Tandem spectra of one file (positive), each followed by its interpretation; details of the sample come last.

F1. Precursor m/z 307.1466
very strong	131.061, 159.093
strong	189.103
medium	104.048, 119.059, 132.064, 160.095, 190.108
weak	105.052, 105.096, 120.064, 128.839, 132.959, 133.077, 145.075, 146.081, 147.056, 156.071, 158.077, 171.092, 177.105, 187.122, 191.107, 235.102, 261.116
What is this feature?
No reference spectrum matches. Tentative formulas, best first: C12H23N2O7+ (score 0.10, explains 87%). RT = 3.6 min

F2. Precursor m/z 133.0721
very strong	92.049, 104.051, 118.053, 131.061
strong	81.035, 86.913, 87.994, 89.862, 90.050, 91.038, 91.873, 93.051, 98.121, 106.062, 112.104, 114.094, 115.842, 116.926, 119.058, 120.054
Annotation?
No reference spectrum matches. No formula scored well. Mass differences fit HCN to 106.062. Fragments with one fitting formula: 91.038 C3H7O3+. RT = 3.7 min

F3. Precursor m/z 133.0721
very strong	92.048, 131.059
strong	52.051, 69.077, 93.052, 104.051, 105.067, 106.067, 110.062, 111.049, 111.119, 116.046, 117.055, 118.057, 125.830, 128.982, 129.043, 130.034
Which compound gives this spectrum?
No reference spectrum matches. No formula scored well. Mass differences fit NH3 to 116.046. RT = 3.7 min

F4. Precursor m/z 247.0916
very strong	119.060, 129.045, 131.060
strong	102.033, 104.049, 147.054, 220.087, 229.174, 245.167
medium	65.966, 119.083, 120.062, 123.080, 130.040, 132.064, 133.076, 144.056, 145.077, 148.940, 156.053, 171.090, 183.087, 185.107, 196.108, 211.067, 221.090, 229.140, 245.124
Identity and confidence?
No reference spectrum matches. Tentative formulas, best first: C9H15N2O6+ (score 0.32, explains 66%). RT = 3.8 min

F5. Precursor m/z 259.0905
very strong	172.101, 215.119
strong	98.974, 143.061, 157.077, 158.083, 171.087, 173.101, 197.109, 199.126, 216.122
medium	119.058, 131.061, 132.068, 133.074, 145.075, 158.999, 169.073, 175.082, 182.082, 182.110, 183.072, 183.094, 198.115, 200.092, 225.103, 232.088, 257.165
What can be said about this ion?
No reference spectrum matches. Tentative formulas, best first: C14H15N2OS+ (score 0.12, explains 61%). Mass differences fit H2S to 225.103. RT = 3.9 min

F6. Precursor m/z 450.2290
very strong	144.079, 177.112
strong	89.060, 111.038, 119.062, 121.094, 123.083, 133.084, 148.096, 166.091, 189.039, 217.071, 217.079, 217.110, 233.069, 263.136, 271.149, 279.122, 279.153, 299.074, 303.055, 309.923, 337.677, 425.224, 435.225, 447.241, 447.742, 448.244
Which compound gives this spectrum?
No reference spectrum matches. No formula scored well. Fragments with one fitting formula: 148.096 C6H14NO3+, 89.060 C4H9O2+. Commonly read as 89.060 (polyethylene glycol unit), though other structures fit. RT = 4.0 min

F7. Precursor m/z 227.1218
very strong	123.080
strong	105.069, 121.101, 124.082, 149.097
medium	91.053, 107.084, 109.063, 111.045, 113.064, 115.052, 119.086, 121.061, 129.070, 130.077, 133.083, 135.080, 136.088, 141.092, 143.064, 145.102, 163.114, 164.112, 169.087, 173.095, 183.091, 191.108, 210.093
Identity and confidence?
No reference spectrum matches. Tentative formulas, best first: C11H19N2OS+ (score 0.29, explains 71%). RT = 4.1 min

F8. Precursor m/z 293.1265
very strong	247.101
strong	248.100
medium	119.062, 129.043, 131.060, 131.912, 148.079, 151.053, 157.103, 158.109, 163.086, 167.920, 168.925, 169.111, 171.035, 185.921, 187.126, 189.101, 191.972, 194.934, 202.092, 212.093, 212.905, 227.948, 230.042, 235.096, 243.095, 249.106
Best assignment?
Ion C18H17N2O2+, likely [M+H]+ of C18H16N2O2; structure open. A better scan would help confirm this. Confidence 0.71. RT = 4.2 min.
Fragment ions: m/z 119.062 C7H7N2+; m/z 151.053 C12H7+; m/z 157.103 C12H13+; m/z 163.086 C9H11N2O+; m/z 189.101 C11H13N2O+

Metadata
Mass spectrometer: impact
Study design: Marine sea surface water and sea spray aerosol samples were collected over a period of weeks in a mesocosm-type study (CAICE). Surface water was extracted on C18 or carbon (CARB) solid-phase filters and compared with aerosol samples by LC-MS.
Sample: method: injection 10 uL; material: sea spray aerosol; extract: aerosol headspace collection
Dataset: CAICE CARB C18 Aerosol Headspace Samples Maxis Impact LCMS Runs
